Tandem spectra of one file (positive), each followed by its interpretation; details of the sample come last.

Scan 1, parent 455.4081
strong (>30%): 153.1259 [C10H17O+] 171.1366 [C10H19O2+]
medium (5-30%): 149.1303 154.1301 163.1466 [C12H19+] 265.2523 267.2637 285.2759 [C18H37O2+ (loss of C10H18O2)] 286.2832 303.2874 [C18H39O3+ (loss of C10H16O)]
Call: Tentative composition C28H55O4+. Likely class: Fatty Acyls. (p = 0.66). Retention time: 424 s.
Chance of each structure for C28H54O4 [M+H]+: 3-octadecanoyloxydecanoic acid, CCCCCCCCCCCCCCCCCC(=O)OC(CCCCCCC)CC(=O)O, p=30% | something else, p=70%

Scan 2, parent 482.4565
strong (>30%): 198.1835 [C12H24NO+]
medium (5-30%): 149.1305 [C11H17+] 163.1458 181.1564 [C12H21O+] 199.1858 216.1936 [C12H26NO2+]
weak (<5%): 156.1727 [C10H22N+] 164.1512 182.1614 184.1691 [C11H22NO+]
Call: Tentative composition C30H60NO3+. A better scan would help confirm this. (p = 0.88). Retention time: 425 s.

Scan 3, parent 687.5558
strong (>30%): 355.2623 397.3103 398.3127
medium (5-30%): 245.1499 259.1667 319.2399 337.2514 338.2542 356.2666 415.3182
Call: The ion is C43H75O6+. Retention time: 423 s.

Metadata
Mass spectrometer: maXis
Preparation in this study: Chemically synthesized acyl ester mixtures; LC-MS/MS on Bruker maXis HD Q-ToF, Kinetex polar C18 column, water/acetonitrile with 0.1% formic acid gradient, positive mode.
Run details: method: LC-MS/MS, maXis Q-ToF, positive mode; run type: standard; material: synthetic acyl ester mixture with fatty acid C18:0
Study: Synthetic mixtures of acyl esters
Tags: acyl esters, lipid
Repository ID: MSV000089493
